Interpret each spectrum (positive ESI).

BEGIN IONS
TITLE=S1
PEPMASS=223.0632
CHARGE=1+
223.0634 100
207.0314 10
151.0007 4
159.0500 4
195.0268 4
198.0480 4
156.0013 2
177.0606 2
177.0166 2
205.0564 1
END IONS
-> Reads as metal adduct ion. (p = 0.87). Observed at 5.5 min.

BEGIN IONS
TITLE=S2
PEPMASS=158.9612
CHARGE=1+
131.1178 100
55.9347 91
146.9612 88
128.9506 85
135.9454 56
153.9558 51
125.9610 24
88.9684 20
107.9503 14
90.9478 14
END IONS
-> Reads as inorganic or metal-containing ion. (p = 0.80). Observed at 5.5 min.

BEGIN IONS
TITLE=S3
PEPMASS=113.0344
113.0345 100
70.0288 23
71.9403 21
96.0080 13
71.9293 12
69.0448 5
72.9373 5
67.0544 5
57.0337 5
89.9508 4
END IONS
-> Ion C4H5N2O2+, likely [M+H]+ of C4H4N2O2; structure open. Observed at 5.7 min.

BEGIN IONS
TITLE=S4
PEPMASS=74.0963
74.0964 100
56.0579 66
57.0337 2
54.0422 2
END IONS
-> Composition C4H12N+; not identified further. Observed at 5.5 min.

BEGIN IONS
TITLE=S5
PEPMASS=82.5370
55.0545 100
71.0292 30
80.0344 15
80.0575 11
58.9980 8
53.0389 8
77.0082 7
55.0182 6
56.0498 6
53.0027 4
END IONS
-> Unknown. Observed at 5.5 min.

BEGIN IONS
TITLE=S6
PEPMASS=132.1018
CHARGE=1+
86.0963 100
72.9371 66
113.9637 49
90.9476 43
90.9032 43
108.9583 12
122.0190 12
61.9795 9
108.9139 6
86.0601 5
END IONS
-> Tentatively Leucine, CC(C)CC(N)C(=O)O or a related isomer (C6H13NO2, [M+H]+). Some main peaks are unassigned, so the spectrum may be mixed. Observed at 5.5 min.

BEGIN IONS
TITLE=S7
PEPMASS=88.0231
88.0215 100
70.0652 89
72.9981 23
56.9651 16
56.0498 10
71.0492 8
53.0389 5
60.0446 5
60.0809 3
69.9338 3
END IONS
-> By mass alone: 56.0498 C3H6N+. Observed at 5.4 min.

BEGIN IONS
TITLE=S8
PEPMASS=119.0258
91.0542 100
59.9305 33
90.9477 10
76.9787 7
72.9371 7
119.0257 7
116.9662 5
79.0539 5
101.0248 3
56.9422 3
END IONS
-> Best ion formula, uncertain: C6H8K+. This ion alone may not settle the call. Some main peaks are unassigned, so the spectrum may be mixed. Observed at 5.6 min.

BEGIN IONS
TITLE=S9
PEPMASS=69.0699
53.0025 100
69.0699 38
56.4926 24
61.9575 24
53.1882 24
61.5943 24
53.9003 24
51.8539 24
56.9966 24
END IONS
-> Best ion formula, uncertain: C5H9+. This scan alone may not settle the call. Observed at 5.4 min.

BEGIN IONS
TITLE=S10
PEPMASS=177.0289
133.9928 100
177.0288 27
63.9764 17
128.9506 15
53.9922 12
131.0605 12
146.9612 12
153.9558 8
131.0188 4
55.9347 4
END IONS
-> Reads as inorganic or metal-containing ion. (p = 0.80). Observed at 5.5 min.

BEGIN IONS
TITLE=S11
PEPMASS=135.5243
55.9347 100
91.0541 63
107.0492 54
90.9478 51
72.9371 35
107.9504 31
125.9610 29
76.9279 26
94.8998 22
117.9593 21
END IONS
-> Reads as inorganic or metal-containing ion. (p = 0.80). Observed at 5.5 min.

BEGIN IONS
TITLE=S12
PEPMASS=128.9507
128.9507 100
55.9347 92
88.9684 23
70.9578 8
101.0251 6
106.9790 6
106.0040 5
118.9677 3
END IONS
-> Reads as inorganic or metal-containing ion. (p = 0.80). Observed at 5.7 min.

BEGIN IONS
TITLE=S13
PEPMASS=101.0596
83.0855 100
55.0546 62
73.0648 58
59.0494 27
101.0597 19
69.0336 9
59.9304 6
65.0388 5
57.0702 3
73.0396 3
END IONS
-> Ion C5H9O2+, likely [M+H]+ of C5H8O2; structure open. (p = 0.99). Observed at 5.6 min.
Fragment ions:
55.0546: C4H7+ (loss of CH2O2)
59.0494: C3H7O+ (loss of C2H2O)
65.0388: C5H5+ (loss of 2 H2O)
69.0336: C4H5O+ (loss of CH4O)
73.0648: C4H9O+ (loss of CO)
101.0597: precursor
Chance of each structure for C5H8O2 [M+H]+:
Methyl methacrylate, C=C(C)C(=O)OC, p=0.26
Tiglic acid, CC=C(C)C(=O)O, p=0.05
something else, p=0.69

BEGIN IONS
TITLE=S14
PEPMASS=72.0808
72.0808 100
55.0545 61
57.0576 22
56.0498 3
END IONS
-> Ion C4H10N+, likely [M+H]+ of C4H9N; structure open. (p = 0.92). Observed at 5.6 min.
Fragment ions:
55.0545: C4H7+ (loss of NH3)
56.0498: C3H6N+ (loss of CH4)
72.0808: precursor
Chance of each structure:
Pyrrolidine, C1CCNC1 as [M+H]+, p=0.38
1-amino-2-methylpropan-2-ol, CC(C)(O)CN as [M+H-H2O]+, p=0.05
something else, p=0.57

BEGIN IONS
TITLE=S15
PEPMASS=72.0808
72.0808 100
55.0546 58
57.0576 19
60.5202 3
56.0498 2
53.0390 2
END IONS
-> Composition C4H10N+; not identified further. (p = 1.00). Observed at 5.7 min.
Fragment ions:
55.0546: C4H7+ (loss of NH3)
72.0808: precursor

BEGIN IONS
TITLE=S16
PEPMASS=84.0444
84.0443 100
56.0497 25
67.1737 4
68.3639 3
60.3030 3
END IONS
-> Ion C4H6NO+, likely [M+H]+ of C4H5NO; structure open. This scan alone may not settle the call. (p = 0.76). Observed at 5.6 min.
Fragment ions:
56.0497: C3H6N+ (loss of CO)
84.0443: precursor

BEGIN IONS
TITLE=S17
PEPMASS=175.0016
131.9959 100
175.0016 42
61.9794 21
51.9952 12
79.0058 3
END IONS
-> Tentatively Hypoxanthine, Oc1ncnc2nc[nH]c12 (C5H4N4O, [M+K]+). This ion alone may not settle the call. (p = 0.58). Observed at 5.6 min.
Fragment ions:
51.9952: C3O+•
131.9959: C4H3KN3+ (loss of HNCO)
175.0016: precursor

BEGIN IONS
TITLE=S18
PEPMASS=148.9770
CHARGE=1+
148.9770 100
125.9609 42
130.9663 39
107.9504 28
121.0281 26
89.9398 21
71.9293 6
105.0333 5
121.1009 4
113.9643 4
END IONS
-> Reads as inorganic or metal-containing ion. (p = 0.80). Observed at 5.4 min.

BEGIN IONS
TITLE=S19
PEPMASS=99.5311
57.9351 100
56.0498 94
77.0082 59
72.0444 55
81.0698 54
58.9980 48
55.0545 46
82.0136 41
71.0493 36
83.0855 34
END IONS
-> Not annotated. Observed at 5.7 min.

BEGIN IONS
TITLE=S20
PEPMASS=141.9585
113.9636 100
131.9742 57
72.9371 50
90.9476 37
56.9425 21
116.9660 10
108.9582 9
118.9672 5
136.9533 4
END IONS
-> Reads as inorganic or metal-containing ion. (p = 0.80). Observed at 5.6 min.

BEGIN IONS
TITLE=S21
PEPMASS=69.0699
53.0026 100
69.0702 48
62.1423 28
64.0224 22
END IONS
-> Best ion formula, uncertain: C5H9+. This scan alone may not settle the call. Observed at 5.7 min.

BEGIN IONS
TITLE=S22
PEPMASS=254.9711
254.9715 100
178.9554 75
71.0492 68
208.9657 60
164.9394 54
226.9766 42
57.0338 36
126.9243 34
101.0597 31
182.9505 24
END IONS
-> Likely iron adduct ion: FeC6H12O5Cl+. (p = 0.82). Observed at 5.5 min.

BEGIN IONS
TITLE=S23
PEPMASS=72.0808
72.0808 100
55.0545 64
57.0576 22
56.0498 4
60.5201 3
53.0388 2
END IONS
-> Ion C4H10N+, likely [M+H]+ of C4H9N; structure open. (p = 0.92). Observed at 5.4 min.
Fragment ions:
55.0545: C4H7+ (loss of NH3)
56.0498: C3H6N+ (loss of CH4)
72.0808: precursor
Chance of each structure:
Pyrrolidine, C1CCNC1 as [M+H]+, p=0.19
1-amino-2-methylpropan-2-ol, CC(C)(O)CN as [M+H-H2O]+, p=0.05
something else, p=0.76

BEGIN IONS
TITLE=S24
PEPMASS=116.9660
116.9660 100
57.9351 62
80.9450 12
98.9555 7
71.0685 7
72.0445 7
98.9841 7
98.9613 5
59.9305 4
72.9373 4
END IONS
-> Reads as inorganic or metal-containing ion. (p = 0.80). Observed at 5.4 min.

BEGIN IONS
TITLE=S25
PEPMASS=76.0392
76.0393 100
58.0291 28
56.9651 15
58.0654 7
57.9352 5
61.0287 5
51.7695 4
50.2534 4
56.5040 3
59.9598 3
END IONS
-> Tentatively Glycine, NCC(=O)O or a related isomer (C2H5NO2, [M+H]+). Observed at 5.7 min.

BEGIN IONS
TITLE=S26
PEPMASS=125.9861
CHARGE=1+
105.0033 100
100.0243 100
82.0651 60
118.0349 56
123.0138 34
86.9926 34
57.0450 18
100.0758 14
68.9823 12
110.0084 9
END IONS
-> Likely magnesium adduct ion: MgC3H4NOS+. (p = 0.63). Observed at 5.7 min.

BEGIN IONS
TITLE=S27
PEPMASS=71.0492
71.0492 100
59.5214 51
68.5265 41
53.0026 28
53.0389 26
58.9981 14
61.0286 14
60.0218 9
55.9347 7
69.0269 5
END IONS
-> Best ion formula, uncertain: C4H7O+. Observed at 5.6 min.

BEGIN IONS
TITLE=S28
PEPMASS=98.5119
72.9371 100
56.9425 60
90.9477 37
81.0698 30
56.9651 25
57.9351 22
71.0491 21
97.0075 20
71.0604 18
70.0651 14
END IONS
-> No confident match or formula. Observed at 5.5 min.

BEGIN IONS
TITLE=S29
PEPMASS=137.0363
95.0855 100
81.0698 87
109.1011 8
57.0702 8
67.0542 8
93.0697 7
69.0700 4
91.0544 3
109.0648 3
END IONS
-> By mass alone: 57.0702 C4H9+. Observed at 5.6 min.

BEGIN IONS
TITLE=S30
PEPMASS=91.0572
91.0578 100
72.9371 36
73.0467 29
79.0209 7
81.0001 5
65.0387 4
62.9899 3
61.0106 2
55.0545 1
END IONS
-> Precursor loses H2O to 73.0467. Observed at 5.5 min.

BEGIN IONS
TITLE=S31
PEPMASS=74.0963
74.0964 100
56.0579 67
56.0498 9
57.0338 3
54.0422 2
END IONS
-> Composition C4H12N+; not identified further. Observed at 5.6 min.

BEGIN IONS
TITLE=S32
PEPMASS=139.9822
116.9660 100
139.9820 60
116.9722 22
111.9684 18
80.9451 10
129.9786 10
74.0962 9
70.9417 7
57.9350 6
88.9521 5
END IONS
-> Reads as inorganic or metal-containing ion. (p = 0.80). Observed at 5.7 min.

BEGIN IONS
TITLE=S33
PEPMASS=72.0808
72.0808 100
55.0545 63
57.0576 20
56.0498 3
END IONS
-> Composition C4H10N+; not identified further. (p = 1.00). Observed at 5.5 min.
Fragment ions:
55.0545: C4H7+ (loss of NH3)
56.0498: C3H6N+ (loss of CH4)
72.0808: precursor

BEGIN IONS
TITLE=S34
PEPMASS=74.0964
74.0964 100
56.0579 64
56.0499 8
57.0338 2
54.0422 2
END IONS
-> Composition C4H12N+; not identified further. Observed at 5.7 min.

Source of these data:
Sample origin: Homo sapiens
Method: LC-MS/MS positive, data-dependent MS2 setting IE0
Material: serum
Data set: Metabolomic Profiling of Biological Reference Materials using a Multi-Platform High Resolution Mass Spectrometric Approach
